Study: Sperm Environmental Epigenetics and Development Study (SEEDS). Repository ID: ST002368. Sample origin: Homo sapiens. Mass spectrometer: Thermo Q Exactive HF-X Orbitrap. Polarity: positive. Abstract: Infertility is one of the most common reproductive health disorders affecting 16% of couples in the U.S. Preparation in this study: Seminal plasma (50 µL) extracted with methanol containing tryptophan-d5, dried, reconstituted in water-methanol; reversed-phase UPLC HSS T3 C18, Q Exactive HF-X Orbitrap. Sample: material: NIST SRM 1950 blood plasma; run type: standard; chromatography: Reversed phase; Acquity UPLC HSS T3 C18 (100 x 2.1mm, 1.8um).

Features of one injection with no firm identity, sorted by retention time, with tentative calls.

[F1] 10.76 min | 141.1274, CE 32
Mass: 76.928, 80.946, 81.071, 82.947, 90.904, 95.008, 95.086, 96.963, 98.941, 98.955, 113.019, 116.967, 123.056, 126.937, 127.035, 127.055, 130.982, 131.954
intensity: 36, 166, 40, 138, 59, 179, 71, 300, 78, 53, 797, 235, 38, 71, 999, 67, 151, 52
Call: Ion formula probably C9H17O+. Much of the strong signal is not assigned to this ion. The spectrum may be mixed.

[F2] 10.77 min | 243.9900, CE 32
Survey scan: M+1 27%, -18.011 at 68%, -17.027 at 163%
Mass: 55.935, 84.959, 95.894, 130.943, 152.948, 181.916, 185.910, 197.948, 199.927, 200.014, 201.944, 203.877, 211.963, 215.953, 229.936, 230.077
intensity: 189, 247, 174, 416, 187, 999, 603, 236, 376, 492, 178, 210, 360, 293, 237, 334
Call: Likely inorganic or metal-containing ion. Confidence 0.80.

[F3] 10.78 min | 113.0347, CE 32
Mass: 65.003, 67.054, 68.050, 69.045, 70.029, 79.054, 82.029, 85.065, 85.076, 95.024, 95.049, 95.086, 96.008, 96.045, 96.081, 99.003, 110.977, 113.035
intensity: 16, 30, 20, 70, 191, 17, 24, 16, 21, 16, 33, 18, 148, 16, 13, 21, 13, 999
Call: [M+H]+ of C4H4N2O2; best candidate, uncertain: Uracil, O=c1cc[nH]c(=O)[nH]1. Confidence 0.64. The spectrum may be mixed.
Annotated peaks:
- 69.045: C3H5N2+ (CO2 lost)
- 70.029: C3H4NO+ (HNCO lost)
- 95.024: C4H3N2O+ (H2O lost)
- 96.008: C4H2NO2+ (NH3 lost)
- 113.035: C4H5N2O2+ precursor
Structure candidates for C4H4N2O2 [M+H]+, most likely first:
- Uracil, O=c1cc[nH]c(=O)[nH]1 (0.64)
- other (0.36)

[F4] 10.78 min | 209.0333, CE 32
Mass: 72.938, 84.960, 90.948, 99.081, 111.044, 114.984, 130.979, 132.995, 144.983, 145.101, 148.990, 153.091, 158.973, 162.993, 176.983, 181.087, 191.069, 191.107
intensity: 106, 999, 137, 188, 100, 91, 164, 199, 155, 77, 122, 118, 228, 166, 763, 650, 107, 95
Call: Likely inorganic or metal-containing ion. Confidence 0.80. The spectrum may be mixed.

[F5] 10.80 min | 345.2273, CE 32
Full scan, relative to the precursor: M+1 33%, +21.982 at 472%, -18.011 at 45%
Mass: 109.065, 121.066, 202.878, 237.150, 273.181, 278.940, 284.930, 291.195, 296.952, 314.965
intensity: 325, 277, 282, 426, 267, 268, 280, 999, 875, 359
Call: Ion formula probably C18H33O6+. Another ion of the same compound would help confirm this. Much of the strong signal is not assigned to this ion.

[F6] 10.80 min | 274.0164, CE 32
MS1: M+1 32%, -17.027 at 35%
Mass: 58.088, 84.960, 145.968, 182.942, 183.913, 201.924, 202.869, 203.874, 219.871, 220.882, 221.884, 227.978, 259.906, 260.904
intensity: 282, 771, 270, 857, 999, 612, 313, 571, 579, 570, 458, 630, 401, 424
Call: Likely inorganic or metal-containing ion. Confidence 0.80.

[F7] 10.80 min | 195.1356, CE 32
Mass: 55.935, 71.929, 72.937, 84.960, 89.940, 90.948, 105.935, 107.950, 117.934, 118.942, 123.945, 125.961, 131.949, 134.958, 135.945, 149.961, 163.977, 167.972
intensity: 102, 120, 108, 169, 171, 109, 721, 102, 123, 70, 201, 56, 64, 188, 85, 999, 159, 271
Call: Likely inorganic or metal-containing ion. Confidence 0.80. The spectrum may be mixed.

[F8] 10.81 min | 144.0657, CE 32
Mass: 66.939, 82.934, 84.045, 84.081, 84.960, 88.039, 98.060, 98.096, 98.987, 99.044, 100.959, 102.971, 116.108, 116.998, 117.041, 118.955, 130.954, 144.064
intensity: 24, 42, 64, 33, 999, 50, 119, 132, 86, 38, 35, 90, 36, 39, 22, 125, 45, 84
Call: Ion formula probably C6H10NO3+. This spectrum alone may not be enough to confirm it. Much of the strong signal is not assigned to this ion. The spectrum may be mixed.

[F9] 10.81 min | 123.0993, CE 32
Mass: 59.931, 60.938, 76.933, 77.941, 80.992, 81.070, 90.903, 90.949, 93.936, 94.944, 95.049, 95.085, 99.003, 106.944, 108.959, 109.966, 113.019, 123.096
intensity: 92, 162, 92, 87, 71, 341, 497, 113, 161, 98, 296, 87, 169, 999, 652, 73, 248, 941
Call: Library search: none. Formula: undetermined. The spectrum may be mixed.

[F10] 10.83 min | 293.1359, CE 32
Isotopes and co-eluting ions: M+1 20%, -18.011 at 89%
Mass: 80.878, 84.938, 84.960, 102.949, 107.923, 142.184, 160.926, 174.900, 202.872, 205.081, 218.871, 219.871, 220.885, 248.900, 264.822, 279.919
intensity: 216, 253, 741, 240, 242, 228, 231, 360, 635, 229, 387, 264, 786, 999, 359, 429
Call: Likely inorganic or metal-containing ion. Confidence 0.80.

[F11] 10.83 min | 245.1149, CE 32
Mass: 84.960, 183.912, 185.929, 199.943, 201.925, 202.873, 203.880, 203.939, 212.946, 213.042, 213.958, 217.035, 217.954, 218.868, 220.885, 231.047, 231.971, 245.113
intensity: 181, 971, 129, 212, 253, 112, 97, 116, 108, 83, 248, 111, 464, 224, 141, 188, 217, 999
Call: Likely inorganic or metal-containing ion. Confidence 0.80. The spectrum may be mixed.

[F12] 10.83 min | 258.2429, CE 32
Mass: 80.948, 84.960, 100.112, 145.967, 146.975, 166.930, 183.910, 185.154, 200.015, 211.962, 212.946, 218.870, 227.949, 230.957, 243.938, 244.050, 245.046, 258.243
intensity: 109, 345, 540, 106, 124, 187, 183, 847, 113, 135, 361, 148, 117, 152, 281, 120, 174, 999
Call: Ion formula C15H32NO2+; adduct and structure open. Much of the strong signal is not assigned to this ion. The spectrum may be mixed.

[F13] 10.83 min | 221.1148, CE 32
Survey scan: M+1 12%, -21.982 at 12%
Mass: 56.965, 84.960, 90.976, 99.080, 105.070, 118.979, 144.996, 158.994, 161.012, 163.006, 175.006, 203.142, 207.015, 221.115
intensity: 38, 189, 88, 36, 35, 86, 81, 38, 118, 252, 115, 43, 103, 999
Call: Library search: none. Formula: undetermined. Small ions: 99.080 C6H11O+.

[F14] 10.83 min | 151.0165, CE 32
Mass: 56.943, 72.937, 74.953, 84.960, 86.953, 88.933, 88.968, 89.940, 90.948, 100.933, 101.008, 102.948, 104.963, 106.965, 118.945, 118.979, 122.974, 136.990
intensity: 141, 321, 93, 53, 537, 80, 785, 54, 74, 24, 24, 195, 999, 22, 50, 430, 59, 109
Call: Likely inorganic or metal-containing ion. Confidence 0.80. The spectrum may be mixed.

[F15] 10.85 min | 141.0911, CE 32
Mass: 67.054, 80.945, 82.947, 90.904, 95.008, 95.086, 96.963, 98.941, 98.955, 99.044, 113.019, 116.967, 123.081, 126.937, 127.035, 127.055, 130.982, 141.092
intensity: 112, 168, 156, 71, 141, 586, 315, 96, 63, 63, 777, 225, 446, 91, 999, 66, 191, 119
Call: Ion formula probably C8H13O2+. This spectrum alone may not be enough to confirm it. Much of the strong signal is not assigned to this ion. The spectrum may be mixed.

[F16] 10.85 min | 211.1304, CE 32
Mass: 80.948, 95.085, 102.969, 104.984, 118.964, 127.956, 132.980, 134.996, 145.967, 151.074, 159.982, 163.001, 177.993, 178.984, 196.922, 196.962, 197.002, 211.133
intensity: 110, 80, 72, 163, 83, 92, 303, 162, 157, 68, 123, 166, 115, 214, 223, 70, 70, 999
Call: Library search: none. Formula: undetermined. The spectrum may be mixed.

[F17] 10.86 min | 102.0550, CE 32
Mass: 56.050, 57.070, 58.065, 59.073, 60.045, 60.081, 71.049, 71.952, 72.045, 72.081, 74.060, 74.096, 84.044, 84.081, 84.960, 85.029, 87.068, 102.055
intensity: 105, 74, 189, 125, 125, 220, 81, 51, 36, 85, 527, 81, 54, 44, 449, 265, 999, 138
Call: C4H8NO2+; most likely C4H7NO2 as [M+H]+. No structure assigned. The spectrum may be mixed.

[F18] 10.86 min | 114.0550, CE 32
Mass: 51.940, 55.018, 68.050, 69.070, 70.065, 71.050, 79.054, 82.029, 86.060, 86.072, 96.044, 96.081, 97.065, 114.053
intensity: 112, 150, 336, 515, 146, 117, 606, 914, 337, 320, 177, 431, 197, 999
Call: C5H8NO2+; most likely C5H7NO2 as [M+H]+. No structure assigned. The spectrum may be mixed.

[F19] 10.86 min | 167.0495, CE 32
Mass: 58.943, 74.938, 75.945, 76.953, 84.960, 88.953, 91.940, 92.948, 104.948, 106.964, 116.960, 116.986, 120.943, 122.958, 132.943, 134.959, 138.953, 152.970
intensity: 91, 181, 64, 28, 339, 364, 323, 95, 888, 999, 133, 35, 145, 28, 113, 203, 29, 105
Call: Likely inorganic or metal-containing ion. Confidence 0.80. The spectrum may be mixed.

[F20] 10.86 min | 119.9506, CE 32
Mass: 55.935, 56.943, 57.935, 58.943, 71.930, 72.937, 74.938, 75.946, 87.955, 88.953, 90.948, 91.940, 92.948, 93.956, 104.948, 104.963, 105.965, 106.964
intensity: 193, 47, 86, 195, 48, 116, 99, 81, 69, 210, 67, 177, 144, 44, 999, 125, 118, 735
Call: Likely inorganic or metal-containing ion. Confidence 0.80. The spectrum may be mixed.

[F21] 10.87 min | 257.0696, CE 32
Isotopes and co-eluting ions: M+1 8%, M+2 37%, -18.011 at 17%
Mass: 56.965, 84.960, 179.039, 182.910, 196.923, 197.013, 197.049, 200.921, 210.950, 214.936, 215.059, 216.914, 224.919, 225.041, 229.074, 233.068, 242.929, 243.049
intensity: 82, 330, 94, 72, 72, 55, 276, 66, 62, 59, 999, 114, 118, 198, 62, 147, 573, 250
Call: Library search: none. Formula: undetermined. Precursor loses C2H2O to 215.059, C2H4O2 to 197.049.

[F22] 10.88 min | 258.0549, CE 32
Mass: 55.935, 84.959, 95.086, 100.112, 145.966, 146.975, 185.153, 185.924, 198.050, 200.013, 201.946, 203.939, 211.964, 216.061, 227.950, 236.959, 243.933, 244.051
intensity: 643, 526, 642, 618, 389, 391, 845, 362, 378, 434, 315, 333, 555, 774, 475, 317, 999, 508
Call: Likely inorganic or metal-containing ion. Confidence 0.65. The spectrum may be mixed.

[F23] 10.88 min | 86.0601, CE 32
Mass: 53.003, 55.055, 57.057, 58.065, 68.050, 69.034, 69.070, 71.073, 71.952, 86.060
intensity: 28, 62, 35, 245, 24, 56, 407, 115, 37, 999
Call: C4H8NO+; most likely C4H7NO as [M+H]+. No structure assigned. The spectrum may be mixed.

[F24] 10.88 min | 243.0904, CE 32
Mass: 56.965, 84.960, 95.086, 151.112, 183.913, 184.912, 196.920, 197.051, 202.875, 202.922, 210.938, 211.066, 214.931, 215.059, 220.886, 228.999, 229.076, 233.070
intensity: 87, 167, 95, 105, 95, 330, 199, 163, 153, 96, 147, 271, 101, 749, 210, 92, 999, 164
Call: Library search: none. Formula: undetermined. Precursor loses C2H4 to 215.059. Small ions: 151.112 C10H15O+, 95.086 C7H11+.

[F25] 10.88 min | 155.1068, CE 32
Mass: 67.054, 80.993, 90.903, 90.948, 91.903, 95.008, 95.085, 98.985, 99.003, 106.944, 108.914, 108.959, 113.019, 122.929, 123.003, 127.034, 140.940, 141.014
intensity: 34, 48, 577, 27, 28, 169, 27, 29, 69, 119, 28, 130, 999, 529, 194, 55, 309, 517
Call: Ion formula C9H15O2+; adduct and structure open. May be an in-source fragment. Much of the strong signal is not assigned to this ion. The spectrum may be mixed.
